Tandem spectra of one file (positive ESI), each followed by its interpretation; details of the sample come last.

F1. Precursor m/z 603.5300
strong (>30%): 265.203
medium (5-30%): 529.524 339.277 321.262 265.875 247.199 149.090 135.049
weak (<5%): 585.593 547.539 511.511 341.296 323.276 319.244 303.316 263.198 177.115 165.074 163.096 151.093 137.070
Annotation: Ion formula C39H71O4+; adduct and structure open. This scan alone may not settle the call. Much of the strong signal is not assigned to this ion. RT 4288 s.

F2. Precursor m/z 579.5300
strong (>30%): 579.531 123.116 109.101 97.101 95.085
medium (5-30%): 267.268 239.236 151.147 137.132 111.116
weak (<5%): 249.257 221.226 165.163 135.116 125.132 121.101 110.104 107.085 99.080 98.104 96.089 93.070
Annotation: Ion formula probably C37H71O4+. RT 4291 s.
Assigned peaks: 95.085 = C7H11+; 97.101 = C7H13+; 109.101 = C8H13+; 111.116 = C8H15+; 123.116 = C9H15+; 137.132 = C10H17+; 151.147 = C11H19+; 239.236 = C16H31O+; 267.268 = C18H35O+; 579.531 = precursor

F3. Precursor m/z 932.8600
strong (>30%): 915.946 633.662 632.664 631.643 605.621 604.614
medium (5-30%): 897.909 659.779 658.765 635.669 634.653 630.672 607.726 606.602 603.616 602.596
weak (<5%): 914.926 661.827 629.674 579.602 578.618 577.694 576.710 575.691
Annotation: Ion formula probably C59H114NO6+. RT 4293 s.

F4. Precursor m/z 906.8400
strong (>30%): 607.554 606.551 605.541 604.535 95.085
medium (5-30%): 609.569 608.568 603.531 578.518 266.255 265.251 248.244 247.241 149.131 135.116 123.116 121.101 111.116 110.104 109.101 97.101 96.089
weak (<5%): 633.569 632.563 268.270 137.132 136.119 98.104
Annotation: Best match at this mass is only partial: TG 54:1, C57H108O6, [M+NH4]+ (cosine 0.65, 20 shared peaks). No confident formula. Low-mass fragments fit 149.131 C11H17+, 135.116 C10H15+, 123.116 C9H15+, 121.101 C9H13+, 111.116 C8H15+, 109.101 C8H13+, 97.101 C7H13+, 95.085 C7H11+. RT 4295 s.

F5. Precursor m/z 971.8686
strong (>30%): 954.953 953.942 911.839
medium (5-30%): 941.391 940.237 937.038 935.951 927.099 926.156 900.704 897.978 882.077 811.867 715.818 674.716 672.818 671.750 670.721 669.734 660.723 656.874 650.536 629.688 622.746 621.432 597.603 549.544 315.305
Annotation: Ion formula C61H115N2O6+; adduct and structure open. Another ion of the same compound would help confirm this. RT 4297 s.

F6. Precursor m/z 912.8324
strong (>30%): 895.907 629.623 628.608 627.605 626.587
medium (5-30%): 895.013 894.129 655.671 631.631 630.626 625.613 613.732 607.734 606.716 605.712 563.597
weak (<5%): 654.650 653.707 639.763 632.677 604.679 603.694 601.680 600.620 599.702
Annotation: Ion formula probably C59H110NO5+. Estimated probability 0.60. RT 4298 s.
Assigned peaks: 625.613 = C40H81O4+; 626.587 = C42H76NO2+; 627.605 = C43H79O2+; 629.623 = C43H81O2+; 655.671 = C46H87O+

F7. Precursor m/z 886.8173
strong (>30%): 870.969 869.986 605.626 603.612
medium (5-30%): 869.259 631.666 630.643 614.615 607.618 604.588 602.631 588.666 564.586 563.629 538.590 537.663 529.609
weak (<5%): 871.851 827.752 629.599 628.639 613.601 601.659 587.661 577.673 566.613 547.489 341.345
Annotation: Ion formula probably C57H108NO5+. Another ion of the same compound would help confirm this. RT 4304 s.

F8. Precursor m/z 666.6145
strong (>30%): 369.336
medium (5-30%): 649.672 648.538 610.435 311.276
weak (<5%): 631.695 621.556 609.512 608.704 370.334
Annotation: Ion formula C45H80NO2+; adduct and structure open. This scan alone may not settle the call. RT 4307 s.

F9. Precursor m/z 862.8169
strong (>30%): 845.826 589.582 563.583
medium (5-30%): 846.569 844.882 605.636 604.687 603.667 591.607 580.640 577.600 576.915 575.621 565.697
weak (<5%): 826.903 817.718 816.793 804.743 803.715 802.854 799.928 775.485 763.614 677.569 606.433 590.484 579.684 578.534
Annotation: Ion formula probably C55H108NO5+. This scan alone may not settle the call. RT 4310 s.

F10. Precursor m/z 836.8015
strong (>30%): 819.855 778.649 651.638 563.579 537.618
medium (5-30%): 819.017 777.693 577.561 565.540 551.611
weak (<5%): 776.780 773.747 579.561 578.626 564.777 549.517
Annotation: Ion formula probably C53H106NO5+. RT 4311 s.

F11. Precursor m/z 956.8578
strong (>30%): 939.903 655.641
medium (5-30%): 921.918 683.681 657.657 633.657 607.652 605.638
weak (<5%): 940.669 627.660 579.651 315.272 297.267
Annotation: Ion formula probably C61H114NO6+. Much of the strong signal is not assigned to this ion. RT 4314 s.

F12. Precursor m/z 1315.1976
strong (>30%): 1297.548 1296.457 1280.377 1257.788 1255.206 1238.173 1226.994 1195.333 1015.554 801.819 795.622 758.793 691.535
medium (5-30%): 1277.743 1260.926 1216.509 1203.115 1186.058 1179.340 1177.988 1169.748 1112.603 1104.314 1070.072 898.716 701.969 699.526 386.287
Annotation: Ion formula probably C90H156NO4+. Another ion of the same compound would help confirm this. RT 4315 s.

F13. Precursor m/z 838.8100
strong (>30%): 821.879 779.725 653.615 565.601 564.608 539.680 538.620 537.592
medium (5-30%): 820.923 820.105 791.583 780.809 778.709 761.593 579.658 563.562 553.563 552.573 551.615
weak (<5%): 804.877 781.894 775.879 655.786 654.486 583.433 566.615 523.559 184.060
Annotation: Ion formula probably C53H106NO5+. What was isolated is the M+2 isotope of that ion. RT 4319 s.

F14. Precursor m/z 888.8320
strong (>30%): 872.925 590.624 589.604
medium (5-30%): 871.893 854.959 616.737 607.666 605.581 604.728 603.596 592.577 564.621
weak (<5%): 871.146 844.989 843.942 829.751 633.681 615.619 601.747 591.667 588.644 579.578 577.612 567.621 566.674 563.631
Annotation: Ion formula probably C57H110NO5+. This scan alone may not settle the call. RT 4319 s.

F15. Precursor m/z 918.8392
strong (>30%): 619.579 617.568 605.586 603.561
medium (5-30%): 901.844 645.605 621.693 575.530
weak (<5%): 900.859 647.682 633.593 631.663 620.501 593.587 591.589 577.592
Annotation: Ion formula probably C58H112NO6+. This scan alone may not settle the call. RT 4321 s.

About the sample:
Source: Mus musculus
MS platform: LTQ Orbitrap Velos
Preparation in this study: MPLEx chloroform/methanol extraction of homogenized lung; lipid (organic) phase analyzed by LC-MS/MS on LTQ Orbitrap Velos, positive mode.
Sample metadata: time: 4 days; method: lipidomics LC-MS/MS positive mode, LTQ Orbitrap Velos; material: lung
Data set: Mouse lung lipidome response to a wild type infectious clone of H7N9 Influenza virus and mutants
Keywords: omics, lipidomics, H7N9
Repository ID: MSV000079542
